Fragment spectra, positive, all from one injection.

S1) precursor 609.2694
213.1275 1000 [C15H17O+] | 171.1169 781 [C13H15+] | 105.0340 689 [C7H5O+] | 185.1326 672 [C14H17+] | 183.1169 643 [C14H15+] | 157.1015 615 [C12H13+] | 273.1473 570 | 119.0859 545 [C9H11+] | 105.0702 452 [C8H9+] | 159.1171 429 [C12H15+] | 231.1373 356 | 451.2102 335 | 169.1015 323 [C13H13+] | 117.0701 322 [C9H9+] | 131.0859 306 [C10H11+] | 91.0548 303 [C7H7+] | 373.1804 299 [C25H25O3+] | 145.0647 289 [C10H9O+] | 143.0859 288 [C11H11+] | 133.1013 280 [C10H13+] | 171.0812 274 [C12H11O+] | 469.2214 271 | 133.0649 268 [C9H9O+] | 433.2021 266 [C27H29O5+] | 156.0940 265 [C12H12+•] | 199.1127 255 [C14H15O+] | 147.0807 251 [C10H11O+] | 391.1883 246
What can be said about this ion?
Tentatively COC(=O)CC1C2(C)C3=C(C)C(C4=CC(O)OC4=O)CC3OC2C2OCC3(C)C(O)CC(OC(=O)c4ccccc4)C1(C)C23 or a related isomer (C34H40O10, [M+H]+). CE 27.5.

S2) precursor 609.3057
343.2057 1000 [C25H27O+] | 431.2223 589 [C28H31O4+] | 95.0497 551 [C6H7O+] | 371.2009 470 [C26H27O2+] | 83.0498 464 [C5H7O+] | 85.0292 456 [C4H5O2+] | 389.2113 393 [C26H29O3+] | 361.2166 374 [C25H29O2+] | 169.1013 334 [C13H13+] | 55.0551 260 [C4H7+] | 345.1845 250 | 185.0968 229 [C13H13O+] | 105.0340 208 [C7H5O+] | 221.1329 207 [C17H17+] | 105.0703 178 [C8H9+] | 249.1646 172 [C19H21+] | 207.1169 171 [C16H15+] | 313.1589 169 [C23H21O+] | 67.0550 164 [C5H7+] | 275.1800 159 [C21H23+] | 235.1486 149 [C18H19+] | 187.1115 146 [C13H15O+] | 233.1326 144 [C18H17+] | 91.0547 143 [C7H7+] | 315.1747 142 [C23H23O+] | 327.1740 137 | 119.0860 135 [C9H11+] | 231.1164 132
Annotation?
Tentative composition C35H45O9+. CE 27.5.

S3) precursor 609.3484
307.2631 1000 [C20H35O2+] | 95.0861 806 [C7H11+] | 81.0706 725 [C6H9+] | 109.1017 637 [C8H13+] | 95.0496 464 [C6H7O+] | 69.0707 461 [C5H9+] | 67.0551 386 [C5H7+] | 107.0861 372 [C8H11+] | 105.0703 370 [C8H9+] | 93.0705 337 [C7H9+] | 289.2527 304 [C20H33O+] | 123.1174 297 [C9H15+] | 121.1013 286 [C9H13+] | 133.1016 277 [C10H13+] | 83.0498 274 [C5H7O+] | 271.2422 260 [C20H31+] | 119.0861 249 [C9H11+] | 415.1017 239 | 55.0552 227 [C4H7+] | 149.1327 211 [C11H17+] | 79.0549 210 [C6H7+] | 135.1169 195 [C10H15+] | 147.1169 195 [C11H15+] | 91.0548 183 [C7H7+] | 100.0762 176 | 447.1280 174 | 83.0862 171 [C6H11+] | 137.1325 164 [C10H17+]
Identity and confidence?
C29H53O13+; most likely C29H52O13 as [M+H]+. No structure assigned. CE 27.5.

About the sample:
Species named by the depositors: Melia azedarach
Mass spectrometer: Q Exactive
Data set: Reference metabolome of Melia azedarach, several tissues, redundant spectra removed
